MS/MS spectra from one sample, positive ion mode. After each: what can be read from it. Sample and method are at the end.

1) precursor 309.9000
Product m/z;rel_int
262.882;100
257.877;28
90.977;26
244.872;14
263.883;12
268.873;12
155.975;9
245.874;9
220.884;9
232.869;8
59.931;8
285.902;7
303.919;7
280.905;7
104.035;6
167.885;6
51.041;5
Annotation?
Likely inorganic or metal-containing ion. (p = 0.80). Retention 11.9 min.

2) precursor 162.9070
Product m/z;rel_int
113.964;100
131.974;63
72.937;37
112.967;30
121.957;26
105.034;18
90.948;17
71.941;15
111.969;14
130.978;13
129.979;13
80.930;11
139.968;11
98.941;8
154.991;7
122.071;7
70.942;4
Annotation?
Likely inorganic or metal-containing ion. (p = 0.80). Retention 8.6 min.

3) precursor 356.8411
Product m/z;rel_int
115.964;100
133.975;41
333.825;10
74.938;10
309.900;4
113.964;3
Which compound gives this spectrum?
Likely inorganic or metal-containing ion. (p = 0.80). Retention 8.2 min.

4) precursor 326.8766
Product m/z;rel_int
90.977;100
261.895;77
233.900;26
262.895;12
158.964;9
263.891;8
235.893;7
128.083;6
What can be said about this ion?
Likely inorganic or metal-containing ion. (p = 0.80). Retention 9.9 min.

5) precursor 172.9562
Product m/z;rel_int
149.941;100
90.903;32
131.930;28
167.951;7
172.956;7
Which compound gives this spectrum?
Likely inorganic or metal-containing ion. (p = 0.80). Retention 9.1 min.

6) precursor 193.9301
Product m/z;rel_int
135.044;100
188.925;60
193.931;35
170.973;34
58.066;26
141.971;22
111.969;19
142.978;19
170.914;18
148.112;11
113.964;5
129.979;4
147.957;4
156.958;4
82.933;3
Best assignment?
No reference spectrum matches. No confident formula. Retention 12.3 min.

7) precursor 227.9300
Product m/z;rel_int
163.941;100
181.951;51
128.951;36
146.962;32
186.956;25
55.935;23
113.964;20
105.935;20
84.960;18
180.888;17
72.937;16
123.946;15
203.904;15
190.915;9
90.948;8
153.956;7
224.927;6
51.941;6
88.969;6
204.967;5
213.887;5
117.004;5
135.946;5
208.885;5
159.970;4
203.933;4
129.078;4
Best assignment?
Likely inorganic or metal-containing ion. (p = 0.65). Retention 12.0 min.

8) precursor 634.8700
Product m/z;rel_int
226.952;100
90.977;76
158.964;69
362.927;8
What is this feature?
Likely inorganic or metal-containing ion. (p = 0.80). Retention 11.8 min.

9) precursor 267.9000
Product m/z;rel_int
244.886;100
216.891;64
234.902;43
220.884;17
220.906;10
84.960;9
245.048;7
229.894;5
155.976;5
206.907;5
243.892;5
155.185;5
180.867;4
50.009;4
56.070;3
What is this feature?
Likely inorganic or metal-containing ion. (p = 0.80). Retention 12.2 min.

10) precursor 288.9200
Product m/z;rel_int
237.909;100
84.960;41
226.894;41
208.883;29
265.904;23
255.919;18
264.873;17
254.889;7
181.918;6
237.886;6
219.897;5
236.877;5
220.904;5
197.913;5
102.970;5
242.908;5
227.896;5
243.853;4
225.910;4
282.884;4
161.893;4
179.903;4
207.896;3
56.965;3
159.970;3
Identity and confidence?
Likely inorganic or metal-containing ion. (p = 0.80). Retention 11.9 min.

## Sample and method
Mass spectrometer: Q Exactive
Study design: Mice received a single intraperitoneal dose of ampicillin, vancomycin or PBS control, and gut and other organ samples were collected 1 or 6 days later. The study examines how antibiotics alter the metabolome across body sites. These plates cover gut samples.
Run type: blank
Method: reverse phase C18, positive ESI, Q Exactive
Title: ABX 3D Mouse Plates 1-16
Tags: 3DMouse
